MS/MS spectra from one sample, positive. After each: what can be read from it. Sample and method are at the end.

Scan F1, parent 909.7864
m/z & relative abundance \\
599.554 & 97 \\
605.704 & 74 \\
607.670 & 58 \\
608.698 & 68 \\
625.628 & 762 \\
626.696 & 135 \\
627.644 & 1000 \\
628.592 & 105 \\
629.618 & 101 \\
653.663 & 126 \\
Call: Likely formula C57H106O6 ([M+Na]+, ion C57H106NaO6+). This scan alone may not settle the call. Retention 29.1 min.
Peak assignments: m/z 625.628 C44H81O+; m/z 627.644 C44H83O+; m/z 629.618 C41H82NaO2+

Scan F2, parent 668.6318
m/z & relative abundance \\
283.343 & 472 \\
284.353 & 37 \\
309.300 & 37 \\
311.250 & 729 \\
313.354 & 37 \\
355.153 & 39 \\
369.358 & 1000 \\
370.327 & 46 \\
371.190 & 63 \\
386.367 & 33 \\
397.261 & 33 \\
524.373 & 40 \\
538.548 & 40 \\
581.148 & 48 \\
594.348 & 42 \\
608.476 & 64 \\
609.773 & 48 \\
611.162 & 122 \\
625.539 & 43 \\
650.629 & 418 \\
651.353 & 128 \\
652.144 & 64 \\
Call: Composition C45H82NO2+; not identified further. Retention 29.5 min.

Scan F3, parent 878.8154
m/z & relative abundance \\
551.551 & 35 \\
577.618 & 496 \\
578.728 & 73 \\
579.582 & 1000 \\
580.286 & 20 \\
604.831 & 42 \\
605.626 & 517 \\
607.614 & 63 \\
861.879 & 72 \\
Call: Best ion formula, uncertain: C55H108NO6+. Retention 29.1 min.

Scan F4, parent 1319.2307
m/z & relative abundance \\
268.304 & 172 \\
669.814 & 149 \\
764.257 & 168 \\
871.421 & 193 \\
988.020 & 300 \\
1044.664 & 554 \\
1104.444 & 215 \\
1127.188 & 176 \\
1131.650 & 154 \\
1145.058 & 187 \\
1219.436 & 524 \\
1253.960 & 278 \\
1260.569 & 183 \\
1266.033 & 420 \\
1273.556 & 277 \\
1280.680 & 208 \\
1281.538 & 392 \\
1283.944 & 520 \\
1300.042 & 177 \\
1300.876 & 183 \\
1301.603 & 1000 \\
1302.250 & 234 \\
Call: Best ion formula, uncertain: C90H160NO4+. Another ion of the same compound would help confirm this. Retention 29.4 min.

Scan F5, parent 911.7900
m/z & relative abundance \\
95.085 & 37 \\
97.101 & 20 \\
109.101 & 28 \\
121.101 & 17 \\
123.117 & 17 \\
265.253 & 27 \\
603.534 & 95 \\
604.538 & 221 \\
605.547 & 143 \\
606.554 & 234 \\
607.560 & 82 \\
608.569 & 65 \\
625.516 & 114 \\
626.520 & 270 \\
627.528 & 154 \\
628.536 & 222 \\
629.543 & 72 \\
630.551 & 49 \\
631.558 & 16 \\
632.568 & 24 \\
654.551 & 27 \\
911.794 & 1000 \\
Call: Best ion formula, uncertain: C57H106NaO6+. The selected precursor is its M+2 isotope peak. Retention 29.1 min.

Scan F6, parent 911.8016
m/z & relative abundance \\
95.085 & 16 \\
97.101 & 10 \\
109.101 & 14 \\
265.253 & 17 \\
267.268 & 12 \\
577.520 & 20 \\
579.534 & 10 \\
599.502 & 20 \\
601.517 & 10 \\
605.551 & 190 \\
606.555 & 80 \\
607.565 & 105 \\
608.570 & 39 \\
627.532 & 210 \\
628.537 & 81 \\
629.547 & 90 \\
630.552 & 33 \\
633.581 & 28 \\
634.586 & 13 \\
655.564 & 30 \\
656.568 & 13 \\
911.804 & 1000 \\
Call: Likely formula C57H108O6 ([M+Na]+, ion C57H108NaO6+). Likely class: Glycerolipids. Retention 29.6 min.
Peak assignments: m/z 95.085 C7H11+; m/z 97.101 C7H13+; m/z 109.101 C8H13+; m/z 265.253 C18H33O+; m/z 267.268 C18H35O+; m/z 577.520 C37H69O4+; m/z 579.534 C37H71O4+; m/z 605.551 C39H73O4+; m/z 607.565 C39H75O4+; m/z 627.532 C39H72NaO4+; m/z 629.547 C39H74NaO4+; m/z 633.581 C41H77O4+; m/z 655.564 C41H76NaO4+; m/z 911.804 precursor

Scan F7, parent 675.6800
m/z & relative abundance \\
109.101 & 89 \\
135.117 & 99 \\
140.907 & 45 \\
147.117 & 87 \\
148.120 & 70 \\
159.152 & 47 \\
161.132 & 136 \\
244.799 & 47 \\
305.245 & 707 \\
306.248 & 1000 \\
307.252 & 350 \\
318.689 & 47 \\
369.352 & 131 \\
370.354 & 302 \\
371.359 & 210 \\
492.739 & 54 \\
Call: By mass alone: 161.132 C12H17+, 147.117 C11H15+, 135.117 C10H15+, 109.101 C8H13+. Retention 29.3 min.

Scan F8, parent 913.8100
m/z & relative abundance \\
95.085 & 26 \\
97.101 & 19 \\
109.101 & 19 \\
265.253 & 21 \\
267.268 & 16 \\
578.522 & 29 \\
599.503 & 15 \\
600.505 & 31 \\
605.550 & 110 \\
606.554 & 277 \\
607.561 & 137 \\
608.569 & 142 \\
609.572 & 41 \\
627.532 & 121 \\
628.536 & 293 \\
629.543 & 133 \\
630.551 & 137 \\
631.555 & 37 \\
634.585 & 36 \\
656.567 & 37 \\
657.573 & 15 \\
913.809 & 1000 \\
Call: By mass alone: 109.101 C8H13+, 97.101 C7H13+, 95.085 C7H11+. Retention 29.6 min.

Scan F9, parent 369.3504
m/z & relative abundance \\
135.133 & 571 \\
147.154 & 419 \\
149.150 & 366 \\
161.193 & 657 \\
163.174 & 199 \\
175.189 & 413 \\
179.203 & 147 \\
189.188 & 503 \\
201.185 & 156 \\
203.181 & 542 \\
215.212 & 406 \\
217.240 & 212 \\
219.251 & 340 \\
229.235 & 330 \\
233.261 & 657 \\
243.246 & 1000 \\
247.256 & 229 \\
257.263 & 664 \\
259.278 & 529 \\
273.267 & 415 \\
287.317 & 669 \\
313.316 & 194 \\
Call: Composition C27H45+; not identified further. This scan alone may not settle the call. Some main peaks are unassigned, so the spectrum may be mixed. Retention 29.3 min.

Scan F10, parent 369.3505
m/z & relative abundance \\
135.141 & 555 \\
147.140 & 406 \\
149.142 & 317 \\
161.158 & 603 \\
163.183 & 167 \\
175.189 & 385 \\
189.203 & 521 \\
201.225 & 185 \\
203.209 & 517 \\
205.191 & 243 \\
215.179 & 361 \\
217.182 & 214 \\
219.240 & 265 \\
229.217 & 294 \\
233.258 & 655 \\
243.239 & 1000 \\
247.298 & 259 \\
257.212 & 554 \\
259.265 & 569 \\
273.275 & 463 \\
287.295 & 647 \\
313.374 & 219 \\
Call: Composition C27H45+; not identified further. This scan alone may not settle the call. Some main peaks are unassigned, so the spectrum may be mixed. Retention 29.2 min.

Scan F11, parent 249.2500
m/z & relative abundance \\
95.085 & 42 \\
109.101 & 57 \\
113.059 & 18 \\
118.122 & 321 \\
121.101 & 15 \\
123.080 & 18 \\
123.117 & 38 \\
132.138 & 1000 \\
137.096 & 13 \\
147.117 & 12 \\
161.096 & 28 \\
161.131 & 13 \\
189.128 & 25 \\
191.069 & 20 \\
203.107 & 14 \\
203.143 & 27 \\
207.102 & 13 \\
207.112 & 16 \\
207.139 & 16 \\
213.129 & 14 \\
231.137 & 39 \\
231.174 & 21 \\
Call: Unknown. Retention 29.3 min.

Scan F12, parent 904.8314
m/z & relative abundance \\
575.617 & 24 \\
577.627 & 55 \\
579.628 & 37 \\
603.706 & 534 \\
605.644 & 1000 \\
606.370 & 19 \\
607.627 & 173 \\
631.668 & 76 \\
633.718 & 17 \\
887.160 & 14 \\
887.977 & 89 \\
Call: Composition C57H110NO6+; not identified further. This scan alone may not settle the call. Retention 29.1 min.
Peak assignments: m/z 577.627 C40H81O+

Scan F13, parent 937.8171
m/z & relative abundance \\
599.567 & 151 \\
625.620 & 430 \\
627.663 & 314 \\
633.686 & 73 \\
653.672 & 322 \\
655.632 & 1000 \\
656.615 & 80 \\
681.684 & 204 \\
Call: Composition C59H110NaO6+; not identified further. This scan alone may not settle the call. Retention 29.6 min.

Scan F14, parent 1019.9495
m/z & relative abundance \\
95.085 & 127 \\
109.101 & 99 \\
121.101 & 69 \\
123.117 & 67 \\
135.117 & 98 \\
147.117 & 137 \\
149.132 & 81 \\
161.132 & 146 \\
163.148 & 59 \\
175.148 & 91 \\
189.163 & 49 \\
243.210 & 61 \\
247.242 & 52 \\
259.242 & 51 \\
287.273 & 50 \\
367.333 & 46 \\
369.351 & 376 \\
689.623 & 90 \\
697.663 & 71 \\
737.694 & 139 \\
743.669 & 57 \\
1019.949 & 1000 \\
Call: Likely formula C72H122O2 ([M+H]+, ion C72H123O2+). This scan alone may not settle the call. Retention 29.4 min.
Peak assignments: m/z 95.085 C7H11+; m/z 109.101 C8H13+; m/z 121.101 C9H13+; m/z 123.117 C9H15+; m/z 135.117 C10H15+; m/z 147.117 C11H15+; m/z 149.132 C11H17+; m/z 161.132 C12H17+; m/z 163.148 C12H19+; m/z 175.148 C13H19+; m/z 189.163 C14H21+; m/z 243.210 C18H27+; m/z 247.242 C18H31+; m/z 259.242 C19H31+; m/z 287.273 C21H35+; m/z 369.351 C27H45+; m/z 689.623 C48H81O2+; m/z 697.663 C51H85+; m/z 737.694 C54H89+; m/z 743.669 C52H87O2+; m/z 1019.949 precursor
Ranked candidates for C72H122O2 [M+H]+: 25% CC(C)CCCC(C)C1CCC2C3CC=C4CC(CCCCCCCCC=CCCCCCCCC(=O)OC5CCC6(C)C(=CCC7C6CCC6(C)C(C(C)CCCC(C)C)CCC76)C5)CCC4(C)C3CCC12C; 75% none of these

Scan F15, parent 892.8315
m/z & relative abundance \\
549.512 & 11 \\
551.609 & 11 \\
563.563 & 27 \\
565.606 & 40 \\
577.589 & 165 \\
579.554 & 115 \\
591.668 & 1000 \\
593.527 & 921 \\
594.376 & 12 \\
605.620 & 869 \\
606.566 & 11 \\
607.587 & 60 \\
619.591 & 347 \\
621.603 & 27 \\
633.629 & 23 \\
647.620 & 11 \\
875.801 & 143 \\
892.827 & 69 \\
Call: Best ion formula, uncertain: C56H110NO6+. This scan alone may not settle the call. Retention 29.2 min.

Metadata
Instrument: LTQ Velos ETD
Method: LC-MS/MS lipidomics positive mode
Run type: pooled QC
Study: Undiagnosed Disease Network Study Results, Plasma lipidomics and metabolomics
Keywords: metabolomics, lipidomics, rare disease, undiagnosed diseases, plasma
